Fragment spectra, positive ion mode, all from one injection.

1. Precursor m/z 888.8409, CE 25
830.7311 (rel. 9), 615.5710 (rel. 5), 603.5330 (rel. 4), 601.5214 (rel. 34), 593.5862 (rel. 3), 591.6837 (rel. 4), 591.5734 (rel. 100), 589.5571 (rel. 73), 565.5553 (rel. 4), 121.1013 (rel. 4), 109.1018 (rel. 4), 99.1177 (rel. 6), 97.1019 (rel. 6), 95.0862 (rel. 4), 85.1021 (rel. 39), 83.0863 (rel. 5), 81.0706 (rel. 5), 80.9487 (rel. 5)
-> Ion formula C57H110NO5+; adduct and structure open. Retention time: 1050 s.

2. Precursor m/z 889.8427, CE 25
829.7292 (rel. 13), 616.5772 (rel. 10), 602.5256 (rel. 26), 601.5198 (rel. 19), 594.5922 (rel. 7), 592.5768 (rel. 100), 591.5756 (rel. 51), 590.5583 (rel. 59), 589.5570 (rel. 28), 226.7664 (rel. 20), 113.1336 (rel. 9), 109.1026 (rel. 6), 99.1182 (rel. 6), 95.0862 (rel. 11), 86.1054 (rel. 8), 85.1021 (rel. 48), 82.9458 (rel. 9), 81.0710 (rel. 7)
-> Ion formula C57H110NO5+; adduct and structure open. What was isolated is the M+1 isotope of that ion. Retention time: 1051 s.

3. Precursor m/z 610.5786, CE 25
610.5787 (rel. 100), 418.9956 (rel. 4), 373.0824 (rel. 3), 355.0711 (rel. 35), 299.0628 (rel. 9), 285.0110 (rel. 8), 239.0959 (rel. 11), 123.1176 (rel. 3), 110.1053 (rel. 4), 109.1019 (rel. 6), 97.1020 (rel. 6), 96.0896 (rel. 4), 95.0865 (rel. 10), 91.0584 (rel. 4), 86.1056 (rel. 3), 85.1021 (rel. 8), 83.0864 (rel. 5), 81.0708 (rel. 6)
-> Reads as siloxane background ion. (p = 0.95). Retention time: 1055 s.

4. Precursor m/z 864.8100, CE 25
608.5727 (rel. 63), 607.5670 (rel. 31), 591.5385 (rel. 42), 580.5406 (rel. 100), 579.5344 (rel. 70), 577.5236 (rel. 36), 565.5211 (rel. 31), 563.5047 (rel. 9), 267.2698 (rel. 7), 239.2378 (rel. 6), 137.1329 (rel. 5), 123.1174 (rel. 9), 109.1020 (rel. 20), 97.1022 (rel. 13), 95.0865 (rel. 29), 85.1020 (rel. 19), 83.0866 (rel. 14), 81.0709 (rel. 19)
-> Low-mass fragments fit 123.1174 C9H15+, 109.1020 C8H13+, 97.1022 C7H13+, 95.0865 C7H11+, 85.1020 C6H13+, 83.0866 C6H11+, 81.0709 C6H9+. Retention time: 1056 s.

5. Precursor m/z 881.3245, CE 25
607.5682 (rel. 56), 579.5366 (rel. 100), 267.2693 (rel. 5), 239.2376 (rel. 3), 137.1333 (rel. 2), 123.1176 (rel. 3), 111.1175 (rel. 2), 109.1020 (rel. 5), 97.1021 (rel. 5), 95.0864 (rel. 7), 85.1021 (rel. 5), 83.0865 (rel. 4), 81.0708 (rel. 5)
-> Low-mass fragments fit 109.1020 C8H13+, 95.0864 C7H11+, 85.1021 C6H13+. The spectrum may be mixed. Retention time: 1056 s.

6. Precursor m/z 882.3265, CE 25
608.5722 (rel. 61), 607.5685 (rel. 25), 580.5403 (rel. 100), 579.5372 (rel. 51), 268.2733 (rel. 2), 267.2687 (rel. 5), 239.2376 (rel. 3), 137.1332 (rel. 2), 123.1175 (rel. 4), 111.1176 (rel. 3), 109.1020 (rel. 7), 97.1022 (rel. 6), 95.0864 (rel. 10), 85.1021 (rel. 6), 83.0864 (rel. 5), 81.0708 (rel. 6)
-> Low-mass fragments fit 109.1020 C8H13+, 97.1022 C7H13+, 95.0864 C7H11+, 85.1021 C6H13+, 81.0708 C6H9+. The spectrum may be mixed. Retention time: 1056 s.

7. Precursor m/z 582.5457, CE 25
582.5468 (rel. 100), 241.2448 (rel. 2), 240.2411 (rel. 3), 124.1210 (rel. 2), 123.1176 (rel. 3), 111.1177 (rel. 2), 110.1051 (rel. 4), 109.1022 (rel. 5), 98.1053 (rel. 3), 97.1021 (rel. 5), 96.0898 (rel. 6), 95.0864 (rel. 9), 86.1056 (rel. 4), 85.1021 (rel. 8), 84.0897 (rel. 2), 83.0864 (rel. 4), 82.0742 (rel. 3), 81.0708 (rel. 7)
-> Low-mass fragments fit 123.1176 C9H15+, 111.1177 C8H15+, 109.1022 C8H13+, 97.1021 C7H13+, 95.0864 C7H11+, 85.1021 C6H13+, 83.0864 C6H11+, 81.0708 C6H9+. Retention time: 1056 s.

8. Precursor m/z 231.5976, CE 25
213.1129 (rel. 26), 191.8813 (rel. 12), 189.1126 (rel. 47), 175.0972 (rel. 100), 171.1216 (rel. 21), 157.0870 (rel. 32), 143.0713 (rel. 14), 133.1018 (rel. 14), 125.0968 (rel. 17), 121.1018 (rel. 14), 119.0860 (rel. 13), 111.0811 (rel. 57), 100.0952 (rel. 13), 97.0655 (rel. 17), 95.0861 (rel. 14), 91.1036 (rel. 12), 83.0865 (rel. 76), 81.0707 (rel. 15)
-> Not annotated. Retention time: 1057 s.

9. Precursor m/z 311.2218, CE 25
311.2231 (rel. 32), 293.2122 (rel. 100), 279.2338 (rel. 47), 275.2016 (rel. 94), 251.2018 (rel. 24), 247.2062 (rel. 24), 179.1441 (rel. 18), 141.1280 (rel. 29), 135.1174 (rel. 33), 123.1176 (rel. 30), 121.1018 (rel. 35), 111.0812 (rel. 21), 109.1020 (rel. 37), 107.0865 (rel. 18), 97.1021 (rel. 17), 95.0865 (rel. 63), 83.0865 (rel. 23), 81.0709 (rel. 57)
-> Ion formula C18H31O4+; adduct and structure open. (p = 1.00). Retention time: 1057 s.
Annotated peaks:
  81.0709 C6H9+
  83.0865 C6H11+
  95.0865 C7H11+
  97.1021 C7H13+
  107.0865 C8H11+
  109.1020 C8H13+
  111.0812 C7H11O+
  121.1018 C9H13+
  123.1176 C9H15+
  135.1174 C10H15+
  141.1280 C9H17O+
  179.1441 C12H19O+
  251.2018 C16H27O2+
  311.2231 precursor

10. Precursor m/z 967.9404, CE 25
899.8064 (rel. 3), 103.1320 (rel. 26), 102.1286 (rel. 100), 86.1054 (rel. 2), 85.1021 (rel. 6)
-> Best ion formula, uncertain: C60H123N2O6+. This ion alone may not settle the call. (p = 0.85). Retention time: 1058 s.
Annotated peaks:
  85.1021 C6H13+
  102.1286 C6H16N+

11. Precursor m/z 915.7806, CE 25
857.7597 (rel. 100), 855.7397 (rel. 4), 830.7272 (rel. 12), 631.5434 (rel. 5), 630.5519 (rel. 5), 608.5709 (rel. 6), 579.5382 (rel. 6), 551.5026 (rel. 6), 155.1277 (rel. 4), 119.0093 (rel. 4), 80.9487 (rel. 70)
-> Ion formula C56H108KO6+; adduct and structure open. This ion alone may not settle the call. Some main peaks are unassigned, so the spectrum may be mixed. Retention time: 1063 s.

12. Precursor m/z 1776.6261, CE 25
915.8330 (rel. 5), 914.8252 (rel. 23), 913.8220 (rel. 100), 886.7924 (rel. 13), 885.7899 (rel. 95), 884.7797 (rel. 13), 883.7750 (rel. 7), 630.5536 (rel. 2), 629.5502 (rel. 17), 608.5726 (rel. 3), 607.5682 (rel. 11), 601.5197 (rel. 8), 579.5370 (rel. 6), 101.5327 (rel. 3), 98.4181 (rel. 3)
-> Ion formula C112H216NaO12+; adduct and structure open. This ion alone may not settle the call. Some main peaks are unassigned, so the spectrum may be mixed. Retention time: 1067 s.

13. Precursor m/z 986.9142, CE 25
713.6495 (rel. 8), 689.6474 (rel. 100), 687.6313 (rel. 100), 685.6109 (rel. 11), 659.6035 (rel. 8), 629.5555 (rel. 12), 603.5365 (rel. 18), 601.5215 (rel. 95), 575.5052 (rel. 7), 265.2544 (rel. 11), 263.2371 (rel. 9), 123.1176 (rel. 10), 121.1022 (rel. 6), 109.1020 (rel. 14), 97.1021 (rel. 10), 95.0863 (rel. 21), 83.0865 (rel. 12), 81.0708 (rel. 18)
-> Ion formula C63H120NO6+; adduct and structure open. Retention time: 1067 s.

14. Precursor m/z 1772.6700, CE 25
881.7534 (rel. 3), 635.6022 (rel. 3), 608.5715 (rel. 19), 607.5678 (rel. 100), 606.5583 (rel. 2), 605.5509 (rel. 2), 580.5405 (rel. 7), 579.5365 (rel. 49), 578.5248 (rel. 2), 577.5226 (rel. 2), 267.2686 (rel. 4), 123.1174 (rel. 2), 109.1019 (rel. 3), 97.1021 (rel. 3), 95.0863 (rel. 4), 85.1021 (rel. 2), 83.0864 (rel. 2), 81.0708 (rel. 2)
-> Best ion formula, uncertain: C114H220NaO10+. This ion alone may not settle the call. Some main peaks are unassigned, so the spectrum may be mixed. Retention time: 1069 s.

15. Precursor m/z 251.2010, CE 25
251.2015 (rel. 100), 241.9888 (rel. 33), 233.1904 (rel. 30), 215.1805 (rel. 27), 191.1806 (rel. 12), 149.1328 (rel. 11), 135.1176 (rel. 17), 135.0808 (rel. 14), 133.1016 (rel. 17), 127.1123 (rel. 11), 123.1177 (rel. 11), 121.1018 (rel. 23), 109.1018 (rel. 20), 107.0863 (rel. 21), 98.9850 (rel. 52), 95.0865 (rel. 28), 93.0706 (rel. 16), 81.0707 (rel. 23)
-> Ion formula C16H27O2+; adduct and structure open. (p = 1.00). Retention time: 1070 s.
Annotated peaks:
  81.0707 C6H9+
  93.0706 C7H9+
  95.0865 C7H11+
  107.0863 C8H11+
  109.1018 C8H13+
  121.1018 C9H13+
  123.1177 C9H15+
  127.1123 C8H15O+
  133.1016 C10H13+
  135.0808 C9H11O+
  135.1176 C10H15+
  149.1328 C11H17+
  191.1806 C14H23+
  215.1805 C16H23+
  251.2015 precursor

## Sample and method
Organism or sample type: Mus musculus
MS platform: Thermo Q Exactive Plus Orbitrap
This injection: time: 16 weeks; material: liver; treatment: normal diet; method: positive mode, reversed phase C18; genotype: LBP overexpression knock-in (LBP KI/KI); chromatography: Reversed phase; ACQUITY UPLC CSH C18 (100 x 2.1mm,1.7um)
Study: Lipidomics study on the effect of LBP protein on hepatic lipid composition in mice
